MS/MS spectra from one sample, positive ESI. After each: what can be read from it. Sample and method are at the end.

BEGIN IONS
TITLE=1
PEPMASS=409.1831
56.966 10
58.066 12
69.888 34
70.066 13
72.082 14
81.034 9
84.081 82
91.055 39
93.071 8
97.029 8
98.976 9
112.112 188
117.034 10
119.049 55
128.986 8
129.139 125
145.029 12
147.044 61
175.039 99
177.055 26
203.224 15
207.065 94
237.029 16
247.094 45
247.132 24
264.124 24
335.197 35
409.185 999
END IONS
Neutral losses: C6H10O5 to 247.132. Low-mass fragments fit 129.139 C7H17N2+, 112.112 C7H14N+, 91.055 C7H7+, 84.081 C5H10N+. Collision energy 27.5.

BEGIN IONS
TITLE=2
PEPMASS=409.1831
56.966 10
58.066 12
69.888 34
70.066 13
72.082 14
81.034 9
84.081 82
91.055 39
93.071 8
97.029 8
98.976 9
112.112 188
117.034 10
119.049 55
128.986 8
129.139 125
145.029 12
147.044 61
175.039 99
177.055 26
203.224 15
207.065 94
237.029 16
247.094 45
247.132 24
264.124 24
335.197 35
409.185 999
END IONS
Neutral losses: C6H10O5 to 247.132. Low-mass fragments fit 129.139 C7H17N2+, 112.112 C7H14N+, 91.055 C7H7+, 84.081 C5H10N+. Collision energy 27.5.

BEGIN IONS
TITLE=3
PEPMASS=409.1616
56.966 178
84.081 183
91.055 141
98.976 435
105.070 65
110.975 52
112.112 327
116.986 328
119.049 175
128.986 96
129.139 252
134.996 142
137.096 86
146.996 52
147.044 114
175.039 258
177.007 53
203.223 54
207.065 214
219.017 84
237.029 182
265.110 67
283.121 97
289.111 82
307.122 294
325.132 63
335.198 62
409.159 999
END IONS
Low-mass fragments fit 137.096 C9H13O+, 129.139 C7H17N2+, 112.112 C7H14N+, 105.070 C8H9+, 91.055 C7H7+, 84.081 C5H10N+. Collision energy 27.5.

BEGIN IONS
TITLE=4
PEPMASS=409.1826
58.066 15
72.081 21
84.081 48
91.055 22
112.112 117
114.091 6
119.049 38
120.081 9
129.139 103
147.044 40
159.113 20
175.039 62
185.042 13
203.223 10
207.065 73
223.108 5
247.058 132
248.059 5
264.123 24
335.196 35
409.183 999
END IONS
Formula candidates: C17H25N6O6+ (score 0.26, explains 88%). Low-mass fragments fit 159.113 C7H15N2O2+, 129.139 C7H17N2+, 120.081 C8H10N+, 112.112 C7H14N+, 91.055 C7H7+, 84.081 C5H10N+. Collision energy 27.5.

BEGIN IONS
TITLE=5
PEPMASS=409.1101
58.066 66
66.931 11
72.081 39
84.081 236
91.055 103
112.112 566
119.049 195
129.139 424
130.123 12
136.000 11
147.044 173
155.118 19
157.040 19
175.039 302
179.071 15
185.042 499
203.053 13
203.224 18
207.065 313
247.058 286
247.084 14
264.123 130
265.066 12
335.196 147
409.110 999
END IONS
Neutral losses: C6H10O5 to 247.058. Low-mass fragments fit 129.139 C7H17N2+, 112.112 C7H14N+, 91.055 C7H7+. Collision energy 27.5.

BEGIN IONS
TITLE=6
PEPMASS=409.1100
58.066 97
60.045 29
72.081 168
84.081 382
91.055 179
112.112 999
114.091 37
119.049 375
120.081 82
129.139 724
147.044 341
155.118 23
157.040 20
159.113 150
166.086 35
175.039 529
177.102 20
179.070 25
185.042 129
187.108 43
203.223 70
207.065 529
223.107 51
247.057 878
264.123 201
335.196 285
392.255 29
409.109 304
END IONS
Formula candidates: C15H17N6O8+ (score 0.34, explains 85%). Neutral losses: C6H10O5 to 247.057. Low-mass fragments fit 159.113 C7H15N2O2+, 129.139 C7H17N2+, 120.081 C8H10N+, 112.112 C7H14N+, 91.055 C7H7+, 84.081 C5H10N+. Collision energy 27.5.

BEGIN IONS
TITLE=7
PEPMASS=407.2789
55.055 217 C4H7+
67.055 448 C5H7+
69.071 239 C5H9+
70.050 294
79.055 426 C6H7+
81.071 462 C6H9+
91.055 694 C7H7+
93.070 462 C7H9+
95.086 452 C7H11+
105.070 791 C8H9+
107.086 329 C8H11+
109.101 135 C8H13+
117.070 306 C9H9+
119.086 535 C9H11+
121.101 208 C9H13+
129.070 203 C10H9+
131.086 460 C10H11+
133.101 283 C10H13+
135.117 140 C10H15+
143.086 206 C11H11+
145.101 274 C11H13+
155.085 170 C12H11+
157.101 168 C12H13+
159.117 161 C12H15+
335.237 141 C24H31O+ loss of H8O4
353.248 438 C24H33O2+ loss of 3 H2O
371.258 460 C24H35O3+ loss of 2 H2O
389.269 999 C24H37O4+ loss of H2O
END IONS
C24H39O5+; most likely C24H38O5 as [M+H]+. No structure assigned. (p = 0.75). Collision energy 27.5.

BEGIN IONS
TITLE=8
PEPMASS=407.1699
79.055 131 C6H7+
91.055 209 C7H7+
95.050 154 C6H7O+
103.054 225 C8H7+
105.070 130 C8H9+
107.050 646 C7H7O+
121.065 115 C8H9O+
123.044 122 C7H7O2+
133.028 154 C8H5O2+
135.081 130 C9H11O+
137.060 423 C8H9O2+
153.055 150 C8H9O3+
155.070 125 C8H11O3+
161.060 239 C10H9O2+
163.075 763 C10H11O2+
165.055 305 C9H9O3+
167.071 127 C9H11O3+
177.055 165 C10H9O3+
180.078 156 C10H12O3+•
181.050 999 C9H9O4+
181.085 374 C10H13O3+
189.091 139 C12H13O2+
193.049 163 C10H9O4+
207.065 226 C11H11O4+
207.101 144 C12H15O3+
208.073 470 C11H12O4+•
225.075 357 C11H13O5+
226.083 292 C11H14O5+•
END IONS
Tentatively COc1cc(CCCO)ccc1OC(CO)C(=O)c1cc(OC)c(O)c(OC)c1 or a related isomer (C21H26O8, [M+H]+). (p = 0.51). Collision energy 27.5.
Candidates for C21H26O8 [M+H]+, with the chance of each: COc1cc(CCCO)ccc1OC(CO)C(=O)c1cc(OC)c(O)c(OC)c1, p=0.38 | not listed, p=0.62

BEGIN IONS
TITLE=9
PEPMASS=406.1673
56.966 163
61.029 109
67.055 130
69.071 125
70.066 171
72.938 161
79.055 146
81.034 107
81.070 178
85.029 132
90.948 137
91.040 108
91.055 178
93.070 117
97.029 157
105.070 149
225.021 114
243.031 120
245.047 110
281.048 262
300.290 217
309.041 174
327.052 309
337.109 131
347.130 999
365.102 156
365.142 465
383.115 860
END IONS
Low-mass fragments fit 105.070 C8H9+, 93.070 C7H9+, 91.055 C7H7+, 85.029 C4H5O2+, 81.070 C6H9+, 79.055 C6H7+. Collision energy 27.5.

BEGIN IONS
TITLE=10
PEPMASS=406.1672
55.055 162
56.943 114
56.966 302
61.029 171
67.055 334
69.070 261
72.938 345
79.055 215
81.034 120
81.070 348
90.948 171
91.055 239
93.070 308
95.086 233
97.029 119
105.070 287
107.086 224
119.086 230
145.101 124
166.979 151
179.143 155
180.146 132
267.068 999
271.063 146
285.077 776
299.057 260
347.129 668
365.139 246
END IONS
Low-mass fragments fit 145.101 C11H13+, 119.086 C9H11+, 107.086 C8H11+, 105.070 C8H9+, 95.086 C7H11+, 93.070 C7H9+, 91.055 C7H7+, 81.070 C6H9+, 81.034 C5H5O+. Collision energy 27.5.

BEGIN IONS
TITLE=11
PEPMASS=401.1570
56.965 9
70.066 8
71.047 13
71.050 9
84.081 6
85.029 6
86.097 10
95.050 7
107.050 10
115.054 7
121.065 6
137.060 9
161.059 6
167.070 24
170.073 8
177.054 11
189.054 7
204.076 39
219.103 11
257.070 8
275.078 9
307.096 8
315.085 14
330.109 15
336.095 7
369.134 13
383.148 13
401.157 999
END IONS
Neutral losses: H2O to 383.148. Low-mass fragments fit 167.070 C9H11O3+, 121.065 C8H9O+, 115.054 C9H7+, 95.050 C6H7O+, 84.081 C5H10N+, 70.066 C4H8N+. Collision energy 27.5.

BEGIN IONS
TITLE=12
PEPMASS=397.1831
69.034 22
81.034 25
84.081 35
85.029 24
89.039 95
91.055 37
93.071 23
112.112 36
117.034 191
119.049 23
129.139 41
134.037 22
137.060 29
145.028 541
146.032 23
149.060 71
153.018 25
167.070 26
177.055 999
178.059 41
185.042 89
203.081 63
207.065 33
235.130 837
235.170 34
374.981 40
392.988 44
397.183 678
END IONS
Neutral losses: C6H10O5 to 235.130. Low-mass fragments fit 89.039 C7H5+. Collision energy 27.5.

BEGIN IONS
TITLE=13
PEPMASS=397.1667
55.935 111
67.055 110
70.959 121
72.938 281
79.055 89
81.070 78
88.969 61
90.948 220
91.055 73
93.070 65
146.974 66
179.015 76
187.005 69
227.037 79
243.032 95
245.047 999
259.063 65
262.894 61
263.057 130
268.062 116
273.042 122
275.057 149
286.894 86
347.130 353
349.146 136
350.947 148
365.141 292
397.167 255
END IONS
Reads as iron adduct ion (FeC17H31N3O4+). (p = 0.52). Collision energy 27.5.

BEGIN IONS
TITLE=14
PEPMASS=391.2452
56.966 32
57.071 9 C4H9+
67.055 12 C5H7+
71.086 10 C5H11+
79.055 15 C6H7+
81.071 19 C6H9+
85.029 8 C4H5O2+
91.055 11 C7H7+
93.070 16 C7H9+
95.086 16 C7H11+
97.029 9 C5H5O2+
105.070 14 C8H9+
107.086 12 C8H11+
109.102 11 C8H13+
116.986 8
149.023 60 C8H5O3+
149.132 9 C11H17+
159.117 10 C12H15+
267.091 11
269.106 16
285.100 23
286.106 8
287.117 16
350.171 10
351.182 9
369.196 10
373.121 14
391.245 999 C21H36NaO5+ precursor
END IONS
Tentative composition C21H36NaO5+. (p = 0.76). Collision energy 27.5.

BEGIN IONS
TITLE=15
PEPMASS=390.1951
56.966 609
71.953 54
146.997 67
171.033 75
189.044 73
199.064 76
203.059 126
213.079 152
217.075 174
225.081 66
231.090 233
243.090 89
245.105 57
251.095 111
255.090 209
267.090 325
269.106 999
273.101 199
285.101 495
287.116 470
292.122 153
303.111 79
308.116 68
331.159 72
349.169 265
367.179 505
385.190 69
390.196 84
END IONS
Likely metal adduct ion. (p = 0.69). Collision energy 27.5.

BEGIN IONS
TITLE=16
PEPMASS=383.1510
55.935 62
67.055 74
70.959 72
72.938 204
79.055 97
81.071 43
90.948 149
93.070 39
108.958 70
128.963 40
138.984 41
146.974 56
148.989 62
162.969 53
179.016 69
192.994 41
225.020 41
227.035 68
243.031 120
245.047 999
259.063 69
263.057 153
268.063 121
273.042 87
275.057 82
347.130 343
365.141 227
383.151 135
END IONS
Formula candidates: C21H24N2O3P+ (score 0.53, explains 66%). Top candidate: [M+H]+ of C21H23N2O3P. Under C21H24N2O3P+: fragment formulas: 273.042 C13H10N2O3P+, 263.057 C12H12N2O3P+, 81.071 C6H9+, 79.055 C6H7+, 67.055 C5H7+. Neutral losses: H2O to 365.141, 2 H2O to 347.130. Collision energy 27.5.

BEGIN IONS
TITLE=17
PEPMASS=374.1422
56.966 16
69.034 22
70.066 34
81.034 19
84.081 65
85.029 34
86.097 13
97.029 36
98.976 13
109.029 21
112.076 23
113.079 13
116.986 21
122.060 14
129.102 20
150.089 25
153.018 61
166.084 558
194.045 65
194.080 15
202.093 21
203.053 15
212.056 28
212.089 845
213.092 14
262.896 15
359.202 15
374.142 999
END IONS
Formula candidates: C14H25NNaO9+ (score 0.26, explains 64%). Neutral losses: C6H10O5 to 212.089. Collision energy 27.5.

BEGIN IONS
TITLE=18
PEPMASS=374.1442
61.029 14
69.034 30
73.029 11
81.034 19
84.081 18
85.029 144 C4H5O2+
89.039 44 C7H5+
91.055 14
97.029 39
109.029 15
112.113 20
117.034 121 C8H5O+
119.049 15
127.039 19
135.044 21
145.028 397 C9H5O2+
145.049 33
147.044 20
149.060 66 C9H9O2+
162.031 11
163.039 30
175.039 23
177.055 999 C10H9O3+
178.058 25
180.087 13
195.065 433 C10H11O4+
196.068 11
207.065 33
END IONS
Tentatively COc1cc(C=CC(=O)O)ccc1OC1OC(CO)C(O)C(O)C1O or a related isomer (C16H20O9, [M+NH4]+). Class: Organooxygen compounds. (p = 0.61). Collision energy 27.5.
Candidates for C16H20O9 [M+NH4]+, with the chance of each: COc1cc(C=CC(=O)O)ccc1OC1OC(CO)C(O)C(O)C1O, p=0.61 | Feruloyl Hexoside, COc1cc(C=CC(=O)OC2OC(CO)C(O)C(O)C2O)ccc1O, p=0.12 | not listed, p=0.27

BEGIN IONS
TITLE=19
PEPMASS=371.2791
55.055 284 C4H7+
67.055 331 C5H7+
69.071 886 C5H9+
79.055 242 C6H7+
81.071 999 C6H9+
83.086 217 C6H11+
93.070 574 C7H9+
95.086 582 C7H11+
105.070 579 C8H9+
107.086 638 C8H11+
109.065 248 C7H9O+
109.101 896 C8H13+
119.086 290 C9H11+
121.101 456 C9H13+
123.117 346 C9H15+
127.112 400 C8H15O+
133.101 455 C10H13+
135.117 300 C10H15+
147.117 571 C11H15+
151.112 690 C10H15O+
153.127 355 C10H17O+
165.127 556 C11H17O+
179.107 206 C11H15O2+
181.122 186 C11H17O2+
193.122 534 C12H17O2+
229.143 346 C12H21O4+
317.247 279 C21H33O2+ loss of 3 H2O
335.258 435 C21H35O3+ loss of 2 H2O
END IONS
C21H39O5+; most likely C21H38O5 as [M+H]+. No structure assigned. (p = 0.86). Collision energy 27.5.
Candidates for C21H38O5 [M+H]+, with the chance of each: CCC1OC(=O)C(C)C(O)C(C)CC(C)CC(C)C(=O)C(C)C(O)C1C, p=0.10 | not listed, p=0.90
